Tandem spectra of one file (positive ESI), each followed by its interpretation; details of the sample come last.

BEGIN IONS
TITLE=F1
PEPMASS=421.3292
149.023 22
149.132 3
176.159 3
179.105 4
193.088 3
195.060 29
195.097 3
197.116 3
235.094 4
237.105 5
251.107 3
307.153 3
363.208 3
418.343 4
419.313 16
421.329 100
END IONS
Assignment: Best ion formula, uncertain: C24H46NaO4+. Eluted at 6.0 min.

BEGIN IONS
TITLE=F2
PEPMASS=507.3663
153.053 1 C6H10NaO3+
153.125 1 C8H18NaO+
155.069 1
157.121 2
158.059 1
233.190 1 C16H25O+
245.222 1
251.125 15 C12H20NaO4+
251.202 2 C16H27O2+
252.130 3
253.142 2
265.141 3 C13H22NaO4+
266.148 1
267.158 3
269.212 1
277.143 1
293.181 1
321.240 1 C18H34NaO3+ (loss of C10H18O3)
377.265 1 C21H38NaO4+ (loss of C7H14O2)
393.298 18
394.298 5
451.384 1
465.329 1
465.359 1 C28H49O5+ (loss of H3NaO)
505.281 1
505.350 11
505.383 11
507.367 100 precursor
END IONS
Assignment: Likely formula C28H52O6 ([M+Na]+, ion C28H52NaO6+). Eluted at 6.1 min.

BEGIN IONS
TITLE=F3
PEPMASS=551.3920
149.131 2
153.128 2 C10H17O+
155.067 6 C6H12NaO3+
157.120 2
177.165 2
193.082 2
225.076 2 C11H13O5+
237.145 3 C12H22NaO3+
254.248 2
255.117 2
263.239 2
265.108 2
265.138 2
269.137 38 C14H21O5+
270.136 4
277.142 2
289.214 2 C17H30NaO2+
419.314 28 C24H44NaO4+ (loss of C6H12O3)
420.317 7
421.316 2
423.310 2
491.375 3 C30H51O5+ (loss of H5NaO2)
499.458 4
517.460 4
548.395 6
548.609 2
549.420 8
551.391 100 precursor
END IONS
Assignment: Likely formula C30H56O7 ([M+Na]+, ion C30H56NaO7+). Eluted at 6.1 min.

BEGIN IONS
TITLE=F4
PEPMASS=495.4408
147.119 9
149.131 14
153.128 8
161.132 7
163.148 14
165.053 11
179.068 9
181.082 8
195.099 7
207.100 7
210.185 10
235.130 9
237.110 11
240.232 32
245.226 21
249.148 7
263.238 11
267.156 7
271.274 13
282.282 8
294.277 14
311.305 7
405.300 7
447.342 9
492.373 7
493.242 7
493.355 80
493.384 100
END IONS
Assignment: Ion formula C31H59O4+; adduct and structure open. This scan alone may not settle the call. Some main peaks are unassigned, so the spectrum may be mixed. Eluted at 6.2 min.

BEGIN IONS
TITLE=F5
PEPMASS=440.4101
149.131 4
153.128 3
156.138 2
156.174 3
163.148 18 C12H19+
167.142 4
170.155 2
177.164 3
181.159 19 C12H21O+
184.169 14 C11H22NO+
195.175 5 C13H23O+
198.185 100 C12H24NO+
199.188 14
202.182 2
216.196 11 C12H26NO2+
244.228 8 C14H30NO2+ (loss of C13H24O)
END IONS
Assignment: [M+H]+ of C27H53NO3; a weak lead is 9-(octadecylamino)-9-oxononanoic acid, CCCCCCCCCCCCCCCCCCNC(=O)CCCCCCCC(=O)O or something close to it. Eluted at 6.3 min.

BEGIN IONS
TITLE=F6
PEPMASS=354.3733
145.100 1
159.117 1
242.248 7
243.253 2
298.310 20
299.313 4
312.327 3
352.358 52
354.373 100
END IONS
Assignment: Likely formula C23H47NO ([M+H]+, ion C23H48NO+). Eluted at 6.4 min.

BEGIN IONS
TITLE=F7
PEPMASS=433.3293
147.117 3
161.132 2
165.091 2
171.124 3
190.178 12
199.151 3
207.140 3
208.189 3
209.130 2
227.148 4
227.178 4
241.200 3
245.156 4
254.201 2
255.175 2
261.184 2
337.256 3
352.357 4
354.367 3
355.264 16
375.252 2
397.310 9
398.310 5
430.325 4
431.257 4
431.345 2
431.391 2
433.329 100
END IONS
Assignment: Low-mass fragments fit 171.124 C7H15N4O+, 161.132 C12H17+, 147.117 C11H15+. Eluted at 6.4 min.

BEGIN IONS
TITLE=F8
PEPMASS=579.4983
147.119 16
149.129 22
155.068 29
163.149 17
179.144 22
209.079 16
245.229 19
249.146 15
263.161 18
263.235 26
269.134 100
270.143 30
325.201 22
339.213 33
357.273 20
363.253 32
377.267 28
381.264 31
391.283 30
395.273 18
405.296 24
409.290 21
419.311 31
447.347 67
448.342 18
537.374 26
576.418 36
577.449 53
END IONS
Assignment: Best ion formula, uncertain: C36H67O5+. This scan alone may not settle the call. Eluted at 6.4 min.

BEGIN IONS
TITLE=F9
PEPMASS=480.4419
149.131 10
156.139 9
163.148 13 C12H19+
170.156 9
184.169 7 C11H22NO+
191.181 9
193.084 9
205.196 16 C15H25+
212.202 22 C13H26NO+
219.213 15
221.118 7
223.204 12 C15H27O+
226.215 22
235.131 9
240.232 26 C15H30NO+
244.229 9
254.248 100 C16H32NO+
255.251 20
266.247 7 C17H32NO+
268.263 92 C17H34NO+
269.269 18
272.258 24 C16H34NO2+
273.259 7
286.273 12 C17H36NO2+ (loss of C13H22O)
352.365 10
477.348 8
477.408 13
480.447 7
END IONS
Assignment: Best ion formula, uncertain: C30H58NO3+. Eluted at 6.4 min.

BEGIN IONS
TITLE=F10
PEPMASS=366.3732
149.132 4 C11H17+
153.128 1
156.138 6 C9H18NO+
157.141 1
158.154 2 C9H20NO+
163.148 2 C12H19+
170.154 3 C10H20NO+ (loss of C14H28)
172.172 1
177.163 1
184.170 3 C11H22NO+ (loss of C13H26)
198.184 3 C12H24NO+ (loss of C12H24)
212.200 2 C13H26NO+ (loss of C11H22)
226.216 2 C14H28NO+ (loss of C10H20)
240.231 3 C15H30NO+ (loss of C9H18)
254.248 2 C16H32NO+ (loss of C8H16)
268.265 2
282.277 2
284.297 3
296.295 3 C19H38NO+ (loss of C5H10)
298.310 26 C19H40NO+ (loss of C5H8)
299.313 4
310.312 2 C20H40NO+ (loss of C4H8)
311.313 1
324.324 1
325.327 1
349.352 1
364.358 1
366.374 100 precursor
END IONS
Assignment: Likely formula C24H47NO ([M+H]+, ion C24H48NO+). Likely class: Fatty Acyls. Eluted at 6.5 min.

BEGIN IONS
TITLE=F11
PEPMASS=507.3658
240.233 1
263.237 1
265.141 33 C13H22NaO4+
266.145 6
267.156 2 C13H24NaO4+
268.260 1
271.275 1
299.309 1
379.282 12
380.287 3
505.387 5
507.366 100 precursor
END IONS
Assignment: Likely formula C28H52O6 ([M+Na]+, ion C28H52NaO6+). Likely class: Fatty Acyls. Eluted at 6.5 min.

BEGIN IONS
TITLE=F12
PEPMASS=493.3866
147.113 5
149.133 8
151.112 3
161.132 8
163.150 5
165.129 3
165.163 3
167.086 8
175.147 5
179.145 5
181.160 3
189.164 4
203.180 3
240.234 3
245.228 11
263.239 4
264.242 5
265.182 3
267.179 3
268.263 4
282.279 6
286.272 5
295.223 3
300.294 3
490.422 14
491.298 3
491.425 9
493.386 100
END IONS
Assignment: Low-mass fragments fit 161.132 C12H17+, 151.112 C10H15O+. Eluted at 6.5 min.

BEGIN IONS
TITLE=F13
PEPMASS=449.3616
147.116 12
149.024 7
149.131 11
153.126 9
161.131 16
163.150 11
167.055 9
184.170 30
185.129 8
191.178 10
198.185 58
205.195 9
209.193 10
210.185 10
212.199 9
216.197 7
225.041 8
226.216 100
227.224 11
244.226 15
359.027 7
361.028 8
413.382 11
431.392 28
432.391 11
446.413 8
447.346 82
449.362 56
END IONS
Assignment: Best ion formula, uncertain: C26H50NaO4+. Another ion of the same compound would help confirm this. Some main peaks are unassigned, so the spectrum may be mixed. Eluted at 6.5 min.

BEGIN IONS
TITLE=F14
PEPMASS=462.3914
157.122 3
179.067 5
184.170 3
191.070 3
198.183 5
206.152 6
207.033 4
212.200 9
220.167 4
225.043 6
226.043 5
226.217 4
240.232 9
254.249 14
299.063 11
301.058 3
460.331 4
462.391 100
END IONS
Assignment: Ion formula C27H53NNaO3+; adduct and structure open. Another ion of the same compound would help confirm this. Eluted at 6.5 min.

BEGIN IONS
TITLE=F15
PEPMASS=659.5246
145.100 3
147.116 3
159.117 6 C12H15+
161.131 3
185.132 3
199.149 3
209.133 5 C16H17+
213.163 8 C16H21+
227.143 6 C16H19O+
227.180 5 C17H23+
229.158 3
241.196 3
245.153 21 C16H21O2+
246.157 5
247.168 2
287.200 3
289.217 3
319.243 11 C24H31+
337.253 26 C24H33O+
338.256 7
355.263 41 C24H35O2+
356.267 10
397.310 100 C27H41O2+
398.314 30
399.317 4
411.327 3
415.320 6 C27H43O3+
416.325 2
END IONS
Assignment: Likely formula C41H70O6 ([M+H]+, ion C41H71O6+). Likely class: Steroids and steroid derivatives. Eluted at 6.5 min.
Candidates for C41H70O6 [M+H]+, with the chance of each: CCCCC=CCCCCCCCC(=O)OC1CCC2(C)C(C1)CC(O)C1C2CC(O)C2(C)C(C(C)CCC(=O)OC(C)C)CCC12 (in silico) (0.13); CCCCCCC=CCCCCCCCCC(=O)OC1CCC2(C)C(C1)CC(O)C1C2CC(O)C2(C)C(C(C)CCC(=O)O)CCC12 (0.09); something else (0.78)

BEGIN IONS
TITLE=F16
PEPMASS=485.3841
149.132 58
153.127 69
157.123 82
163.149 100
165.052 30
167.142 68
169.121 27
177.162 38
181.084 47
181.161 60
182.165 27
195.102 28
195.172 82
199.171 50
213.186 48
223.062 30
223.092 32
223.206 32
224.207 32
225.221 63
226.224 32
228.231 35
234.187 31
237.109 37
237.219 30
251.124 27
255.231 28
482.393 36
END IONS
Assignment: Ion formula C28H53O6+; adduct and structure open. Eluted at 6.6 min.

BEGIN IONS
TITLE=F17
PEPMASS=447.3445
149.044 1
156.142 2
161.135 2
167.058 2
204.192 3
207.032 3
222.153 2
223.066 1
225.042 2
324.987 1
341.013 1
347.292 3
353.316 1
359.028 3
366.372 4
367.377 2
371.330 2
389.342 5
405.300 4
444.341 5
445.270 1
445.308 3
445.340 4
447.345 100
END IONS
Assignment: Reads as siloxane background ion. This scan alone may not settle the call. Eluted at 6.6 min.

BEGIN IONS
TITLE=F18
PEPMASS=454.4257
149.132 5 C11H17+
153.128 3
153.163 3
163.148 8 C12H19+
167.144 4
170.153 6 C10H20NO+
170.190 3
177.164 28 C13H21+
178.166 4
181.158 6 C12H21O+
184.169 11 C11H22NO+
185.172 2
191.180 2
195.174 25 C13H23O+
196.178 4
198.185 16 C12H24NO+
199.188 2
209.190 5 C14H25O+
210.187 3
212.201 100 C13H26NO+
213.205 15
216.197 3
230.212 9 C13H28NO2+
231.214 2
244.228 3
END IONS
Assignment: [M+H]+ of C28H55NO3; a weak lead is 12-(hexadecanoylamino)dodecanoic acid, CCCCCCCCCCCCCCCC(=O)NCCCCCCCCCCCC(=O)O or something close to it. Likely class: Fatty Acyls. Eluted at 6.6 min.
Candidates for C28H55NO3 [M+H]+, with the chance of each: 12-(hexadecanoylamino)dodecanoic acid, CCCCCCCCCCCCCCCC(=O)NCCCCCCCCCCCC(=O)O (0.15); something else (0.85)

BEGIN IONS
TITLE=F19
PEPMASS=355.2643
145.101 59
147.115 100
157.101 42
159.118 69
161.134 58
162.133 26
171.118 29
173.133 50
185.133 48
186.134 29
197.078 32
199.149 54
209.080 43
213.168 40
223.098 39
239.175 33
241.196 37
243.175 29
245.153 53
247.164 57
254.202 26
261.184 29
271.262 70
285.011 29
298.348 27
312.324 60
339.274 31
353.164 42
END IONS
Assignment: Best ion formula, uncertain: C24H35O2+. Possibly formed in the source. Eluted at 6.6 min.

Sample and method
Mass spectrometer: maXis
Preparation in this study: Chemically synthesized acyl ester mixtures; LC-MS/MS on Bruker maXis HD Q-ToF, Kinetex polar C18 column, water/acetonitrile with 0.1% formic acid gradient, positive mode.
Run details: method: LC-MS/MS, maXis Q-ToF, positive mode; material: synthetic acyl ester mixture with fatty acid C15:0; run type: standard
Project: Synthetic mixtures of acyl esters
